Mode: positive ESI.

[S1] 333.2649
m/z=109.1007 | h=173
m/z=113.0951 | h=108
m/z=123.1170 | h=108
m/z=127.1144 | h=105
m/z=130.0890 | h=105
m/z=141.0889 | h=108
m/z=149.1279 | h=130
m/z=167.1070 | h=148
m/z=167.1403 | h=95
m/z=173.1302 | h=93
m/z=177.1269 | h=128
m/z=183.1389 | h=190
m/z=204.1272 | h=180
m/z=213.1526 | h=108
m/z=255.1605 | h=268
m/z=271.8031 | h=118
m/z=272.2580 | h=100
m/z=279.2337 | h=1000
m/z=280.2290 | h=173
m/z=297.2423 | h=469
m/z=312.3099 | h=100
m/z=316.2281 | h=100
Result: Composition C18H37O5+; not identified further. A better scan would help confirm this. Retention 285 s.

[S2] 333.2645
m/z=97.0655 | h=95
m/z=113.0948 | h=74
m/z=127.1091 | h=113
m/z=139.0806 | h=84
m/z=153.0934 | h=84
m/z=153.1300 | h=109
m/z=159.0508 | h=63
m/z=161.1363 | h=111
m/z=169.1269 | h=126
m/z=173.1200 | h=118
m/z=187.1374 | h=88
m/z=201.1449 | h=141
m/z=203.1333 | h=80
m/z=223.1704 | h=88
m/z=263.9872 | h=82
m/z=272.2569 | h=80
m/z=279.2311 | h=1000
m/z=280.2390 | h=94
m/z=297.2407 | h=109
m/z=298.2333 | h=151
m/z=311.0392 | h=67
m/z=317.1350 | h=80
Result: Composition C18H37O5+; not identified further. A better scan would help confirm this. Estimated probability 0.94. Retention 287 s.
Peak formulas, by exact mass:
  297.2407 C18H33O3+ loss of 2 H2O
  279.2311 C18H31O2+ loss of 3 H2O
  97.0655 C6H9O+

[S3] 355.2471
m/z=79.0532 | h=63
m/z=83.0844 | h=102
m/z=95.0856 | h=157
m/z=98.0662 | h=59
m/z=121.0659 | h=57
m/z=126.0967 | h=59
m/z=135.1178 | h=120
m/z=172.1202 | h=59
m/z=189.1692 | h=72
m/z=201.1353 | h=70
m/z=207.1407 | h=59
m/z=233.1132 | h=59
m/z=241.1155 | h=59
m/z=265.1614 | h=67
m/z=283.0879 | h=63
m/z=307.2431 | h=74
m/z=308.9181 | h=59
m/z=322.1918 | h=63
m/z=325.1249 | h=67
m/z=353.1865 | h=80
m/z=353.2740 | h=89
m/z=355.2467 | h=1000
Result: Tentative composition C18H36NaO5+. Another ion of the same compound would help confirm this. Retention 287 s.

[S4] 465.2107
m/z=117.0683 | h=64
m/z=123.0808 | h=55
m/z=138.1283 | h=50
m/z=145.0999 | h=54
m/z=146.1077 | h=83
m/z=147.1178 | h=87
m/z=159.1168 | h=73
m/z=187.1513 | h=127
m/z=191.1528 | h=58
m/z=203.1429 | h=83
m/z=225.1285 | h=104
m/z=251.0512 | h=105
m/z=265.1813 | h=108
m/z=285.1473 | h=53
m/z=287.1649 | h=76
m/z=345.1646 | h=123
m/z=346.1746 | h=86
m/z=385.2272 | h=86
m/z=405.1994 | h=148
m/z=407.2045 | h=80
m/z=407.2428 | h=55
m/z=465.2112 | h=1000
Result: Tentative composition C22H34NaO9+. A better scan would help confirm this. Retention 289 s.

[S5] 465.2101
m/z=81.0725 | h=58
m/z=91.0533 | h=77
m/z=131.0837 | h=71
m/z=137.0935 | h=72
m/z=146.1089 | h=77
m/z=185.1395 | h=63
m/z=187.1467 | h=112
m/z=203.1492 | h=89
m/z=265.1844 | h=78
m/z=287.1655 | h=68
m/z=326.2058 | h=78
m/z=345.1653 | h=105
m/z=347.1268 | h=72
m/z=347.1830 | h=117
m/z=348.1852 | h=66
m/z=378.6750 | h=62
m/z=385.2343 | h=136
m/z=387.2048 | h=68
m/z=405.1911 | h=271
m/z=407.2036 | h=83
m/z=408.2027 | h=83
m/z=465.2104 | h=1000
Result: Tentative composition C22H34NaO9+. Retention 289 s.

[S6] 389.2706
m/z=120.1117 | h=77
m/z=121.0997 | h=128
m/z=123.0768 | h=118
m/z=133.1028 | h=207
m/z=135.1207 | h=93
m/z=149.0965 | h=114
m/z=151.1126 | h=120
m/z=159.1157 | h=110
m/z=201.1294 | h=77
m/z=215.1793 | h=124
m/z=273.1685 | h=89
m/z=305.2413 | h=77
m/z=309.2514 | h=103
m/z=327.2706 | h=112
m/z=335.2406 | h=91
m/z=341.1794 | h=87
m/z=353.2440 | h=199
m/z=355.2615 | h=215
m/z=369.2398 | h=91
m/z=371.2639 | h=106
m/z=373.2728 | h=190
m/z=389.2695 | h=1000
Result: Tentative composition C24H37O4+. A better scan would help confirm this. Retention 290 s.

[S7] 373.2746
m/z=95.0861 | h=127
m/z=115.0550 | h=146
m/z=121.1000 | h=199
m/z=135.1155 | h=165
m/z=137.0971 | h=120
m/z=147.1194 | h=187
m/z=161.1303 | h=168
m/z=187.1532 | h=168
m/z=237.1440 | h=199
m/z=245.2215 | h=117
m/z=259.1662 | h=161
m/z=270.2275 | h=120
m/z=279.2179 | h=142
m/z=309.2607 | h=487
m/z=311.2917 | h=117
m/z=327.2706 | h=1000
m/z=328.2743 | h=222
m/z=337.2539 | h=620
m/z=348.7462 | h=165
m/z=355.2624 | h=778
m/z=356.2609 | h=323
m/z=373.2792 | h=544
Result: Neutral losses: H2O to 355.2624, 2 H2O to 337.2539. Low-mass fragments fit 95.0861 C7H11+. Formula: undetermined. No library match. Retention 293 s.

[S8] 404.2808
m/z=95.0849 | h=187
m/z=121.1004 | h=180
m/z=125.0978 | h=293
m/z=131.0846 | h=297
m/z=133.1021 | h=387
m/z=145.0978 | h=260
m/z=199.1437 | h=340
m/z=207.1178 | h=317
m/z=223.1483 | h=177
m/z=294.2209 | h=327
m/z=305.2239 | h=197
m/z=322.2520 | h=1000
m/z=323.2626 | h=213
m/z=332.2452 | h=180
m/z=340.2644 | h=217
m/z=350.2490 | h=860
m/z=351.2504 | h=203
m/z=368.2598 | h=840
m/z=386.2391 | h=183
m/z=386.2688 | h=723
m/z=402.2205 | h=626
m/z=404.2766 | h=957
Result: Tentative composition C24H38NO4+. A better scan would help confirm this. Estimated probability 0.87. Retention 293 s.
Peak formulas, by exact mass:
  404.2766 C24H38NO4+ precursor
  386.2688 C24H36NO3+ loss of H2O
  368.2598 C24H34NO2+ loss of 2 H2O
  350.2490 C24H32NO+ loss of 3 H2O
  340.2644 C23H34NO+ loss of CH2O2 + H2O
  322.2520 C23H32N+ loss of CH6O4
  305.2239 C23H29+ loss of CH9NO4
  294.2209 C21H28N+ loss of C3H10O4
  131.0846 C10H11+
  121.1004 C9H13+
  95.0849 C7H11+

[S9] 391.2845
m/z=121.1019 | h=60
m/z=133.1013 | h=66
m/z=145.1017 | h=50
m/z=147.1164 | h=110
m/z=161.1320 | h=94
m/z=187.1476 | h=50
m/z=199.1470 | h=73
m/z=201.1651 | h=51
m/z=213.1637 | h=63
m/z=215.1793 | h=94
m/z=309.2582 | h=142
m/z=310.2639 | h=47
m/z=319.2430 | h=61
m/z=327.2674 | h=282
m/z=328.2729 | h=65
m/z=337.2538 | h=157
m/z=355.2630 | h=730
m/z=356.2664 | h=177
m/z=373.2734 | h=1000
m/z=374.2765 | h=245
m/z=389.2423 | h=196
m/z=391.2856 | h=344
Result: [M+H]+ of C24H38O4; best candidate, uncertain: 12-Ketolithocholic acid, CC(CCC(=O)O)C1CCC2C3CCC4CC(O)CCC4(C)C3CC(=O)C12C. Estimated probability 0.59. Retention 293 s.
Ranked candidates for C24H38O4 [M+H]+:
  12-Ketolithocholic acid, CC(CCC(=O)O)C1CCC2C3CCC4CC(O)CCC4(C)C3CC(=O)C12C: 59%
  CC(CCC(=O)O)C1CCC2C3CCC4CCCCC4(C)C3C(=O)C(O)C12C: 7%
  3beta-Hydroxy-11-oxo-5beta-cholan-24-oic Acid, CC(CCC(=O)O)C1CCC2C3CCC4CC(O)CCC4(C)C3C(=O)CC12C: 4%
  3a,7k-chenodeoxy-cholic-acid, CC(CCC(=O)O)C1CCC2C3C(=O)CC4CC(O)CCC4(C)C3CCC12C: 4%
  7beta-Hydroxy-12-oxo-5beta-cholan-24-oic Acid, CC(CCC(=O)O)C1CCC2C3C(O)CC4CCCCC4(C)C3CC(=O)C12C: 4%
  none of these: 22%
Peak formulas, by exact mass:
  391.2856 C24H39O4+ precursor
  373.2734 C24H37O3+ loss of H2O
  355.2630 C24H35O2+ loss of 2 H2O
  337.2538 C24H33O+ loss of 3 H2O
  327.2674 C23H35O+ loss of CH2O2 + H2O
  319.2430 C24H31+ loss of H8O4
  309.2582 C23H33+ loss of CH6O4
  215.1793 C16H23+ loss of C8H16O4
  213.1637 C16H21+ loss of C8H18O4
  199.1470 C15H19+ loss of C9H20O4
  187.1476 C14H19+
  161.1320 C12H17+
  147.1164 C11H15+
  145.1017 C11H13+
  121.1019 C9H13+

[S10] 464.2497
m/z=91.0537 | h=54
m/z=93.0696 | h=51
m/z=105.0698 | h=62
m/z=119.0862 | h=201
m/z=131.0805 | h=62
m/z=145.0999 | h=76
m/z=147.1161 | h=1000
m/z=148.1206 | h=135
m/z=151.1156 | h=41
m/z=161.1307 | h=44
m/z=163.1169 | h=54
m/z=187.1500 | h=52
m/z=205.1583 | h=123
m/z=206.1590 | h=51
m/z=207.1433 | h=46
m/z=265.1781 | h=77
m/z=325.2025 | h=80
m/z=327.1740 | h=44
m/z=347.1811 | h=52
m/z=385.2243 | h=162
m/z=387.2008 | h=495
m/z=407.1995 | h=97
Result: Tentative composition C21H38NO10+. Estimated probability 0.66. Retention 294 s.
Peak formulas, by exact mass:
  387.2008 C19H31O8+ loss of C2H7NO2
  265.1781 C16H25O3+ loss of C5H13NO7
  205.1583 C14H21O+
  147.1161 C11H15+
  145.0999 C11H13+
  119.0862 C9H11+
  105.0698 C8H9+
  93.0696 C7H9+
  91.0537 C7H7+

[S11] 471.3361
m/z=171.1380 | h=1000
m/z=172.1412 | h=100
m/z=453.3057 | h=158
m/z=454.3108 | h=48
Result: Low-mass fragments fit 171.1380 C10H19O2+. Tentative formulas, best first: C24H47N4O3S+ 0.31. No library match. Retention 296 s.

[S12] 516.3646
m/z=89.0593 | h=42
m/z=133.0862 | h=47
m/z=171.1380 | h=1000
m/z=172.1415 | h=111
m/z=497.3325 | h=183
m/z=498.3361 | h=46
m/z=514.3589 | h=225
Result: Low-mass fragments fit 171.1380 C10H19O2+. Tentative formulas, best first: C26H50N3O7+ 0.16. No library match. Retention 297 s.

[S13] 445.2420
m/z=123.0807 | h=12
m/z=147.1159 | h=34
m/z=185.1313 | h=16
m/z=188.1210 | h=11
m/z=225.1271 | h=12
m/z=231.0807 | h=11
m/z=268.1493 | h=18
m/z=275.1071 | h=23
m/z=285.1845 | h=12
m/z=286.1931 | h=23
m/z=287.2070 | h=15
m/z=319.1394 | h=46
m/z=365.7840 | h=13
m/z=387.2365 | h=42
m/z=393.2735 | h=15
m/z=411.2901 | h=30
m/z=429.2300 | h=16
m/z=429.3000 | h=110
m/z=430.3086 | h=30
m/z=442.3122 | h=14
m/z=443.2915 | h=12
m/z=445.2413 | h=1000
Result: Tentative composition C20H38NaO9+. A better scan would help confirm this. Retention 297 s.

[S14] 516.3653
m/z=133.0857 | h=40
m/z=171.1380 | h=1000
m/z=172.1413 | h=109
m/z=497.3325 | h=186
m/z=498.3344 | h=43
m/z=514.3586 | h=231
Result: Low-mass fragments fit 171.1380 C10H19O2+. Tentative formulas, best first: C31H50NO5+ 0.12; C26H50N3O7+ 0.10. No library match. Retention 298 s.

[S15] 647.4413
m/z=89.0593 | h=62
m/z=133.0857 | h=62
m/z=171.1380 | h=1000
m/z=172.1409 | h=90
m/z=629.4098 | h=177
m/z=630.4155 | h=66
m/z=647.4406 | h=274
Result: Low-mass fragments fit 171.1380 C10H19O2+, 89.0593 C4H9O2+. Tentative formulas, best first: C40H59N2O5+ 0.25. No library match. Retention 299 s.

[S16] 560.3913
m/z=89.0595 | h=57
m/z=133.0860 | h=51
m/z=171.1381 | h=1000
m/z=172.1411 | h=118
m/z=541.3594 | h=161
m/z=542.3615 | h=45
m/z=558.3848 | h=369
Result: Low-mass fragments fit 171.1381 C10H19O2+, 89.0595 C4H9O2+. Formula: undetermined. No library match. Retention 300 s.

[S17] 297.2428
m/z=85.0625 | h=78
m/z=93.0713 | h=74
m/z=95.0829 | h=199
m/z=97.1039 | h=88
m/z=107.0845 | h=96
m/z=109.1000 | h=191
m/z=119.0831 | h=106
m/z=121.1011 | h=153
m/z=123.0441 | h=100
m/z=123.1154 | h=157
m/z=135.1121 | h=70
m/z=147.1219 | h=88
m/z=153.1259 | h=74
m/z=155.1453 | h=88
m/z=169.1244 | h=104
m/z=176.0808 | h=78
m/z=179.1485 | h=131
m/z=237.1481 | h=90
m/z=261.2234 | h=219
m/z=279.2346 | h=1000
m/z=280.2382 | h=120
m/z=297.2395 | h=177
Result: Composition C18H33O3+; not identified further. Retention 300 s.

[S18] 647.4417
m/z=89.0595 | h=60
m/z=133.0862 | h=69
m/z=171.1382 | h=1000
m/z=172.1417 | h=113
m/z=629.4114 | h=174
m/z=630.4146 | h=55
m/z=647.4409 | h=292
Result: Low-mass fragments fit 171.1382 C10H19O2+, 89.0595 C4H9O2+. Formula: undetermined. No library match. Retention 300 s.

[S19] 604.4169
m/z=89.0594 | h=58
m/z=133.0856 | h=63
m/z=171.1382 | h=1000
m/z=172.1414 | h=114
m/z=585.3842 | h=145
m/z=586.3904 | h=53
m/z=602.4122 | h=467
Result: Low-mass fragments fit 171.1382 C10H19O2+, 89.0594 C4H9O2+. Formula: undetermined. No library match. Retention 300 s.

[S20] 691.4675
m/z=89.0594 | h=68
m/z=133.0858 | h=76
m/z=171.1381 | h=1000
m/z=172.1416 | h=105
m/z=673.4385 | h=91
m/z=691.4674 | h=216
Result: [M+NH4]+ of C32H64O14, probably CCCCCCCC(=O)OCCOCCOCCOCCOCCOCCOCCOCCOCCOCCOCCOCCO. The selected precursor is its M+1 isotope peak. Estimated probability 0.71. Retention 301 s.

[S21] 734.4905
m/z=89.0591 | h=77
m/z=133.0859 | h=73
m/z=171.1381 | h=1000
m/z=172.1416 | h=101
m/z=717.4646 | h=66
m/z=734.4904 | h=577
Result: [M+NH4]+ of C34H68O15, probably CCCCCCCC(=O)OCCOCCOCCOCCOCCOCCOCCOCCOCCOCCOCCOCCOCCO. Estimated probability 0.74. Retention 301 s.
Ranked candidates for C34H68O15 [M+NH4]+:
  CCCCCCCC(=O)OCCOCCOCCOCCOCCOCCOCCOCCOCCOCCOCCOCCOCCO: 74%
  CCCCC(CC)C(=O)OCCOCCOCCOCCOCCOCCOCCOCCOCCOCCOCCOCCOCCO: 4%
  none of these: 22%
Peak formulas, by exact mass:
  734.4904 C34H72NO15+ precursor
  717.4646 C34H69O15+ loss of NH3
  171.1381 C10H19O2+
  89.0591 C4H9O2+

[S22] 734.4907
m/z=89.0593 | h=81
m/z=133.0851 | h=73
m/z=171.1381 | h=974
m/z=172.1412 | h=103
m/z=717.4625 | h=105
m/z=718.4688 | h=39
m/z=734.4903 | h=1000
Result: [M+NH4]+ of C34H68O15, probably CCCCCCCC(=O)OCCOCCOCCOCCOCCOCCOCCOCCOCCOCCOCCOCCOCCO. Class: Fatty Acyls. Estimated probability 0.74. Retention 302 s.
Ranked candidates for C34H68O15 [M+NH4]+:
  CCCCCCCC(=O)OCCOCCOCCOCCOCCOCCOCCOCCOCCOCCOCCOCCOCCO: 74%
  CCCCC(CC)C(=O)OCCOCCOCCOCCOCCOCCOCCOCCOCCOCCOCCOCCOCCO: 4%
  none of these: 22%
Peak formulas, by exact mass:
  734.4903 C34H72NO15+ precursor
  717.4625 C34H69O15+ loss of NH3
  171.1381 C10H19O2+
  89.0593 C4H9O2+

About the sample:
Organism: Homo sapiens
Mass spectrometer: maXis impact HD
Material: stool (fecal swab)
Extract: 90% ethanol-water
Method: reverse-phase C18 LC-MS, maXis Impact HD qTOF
Study: American Gut Phase 1 - Metabolomics
Repository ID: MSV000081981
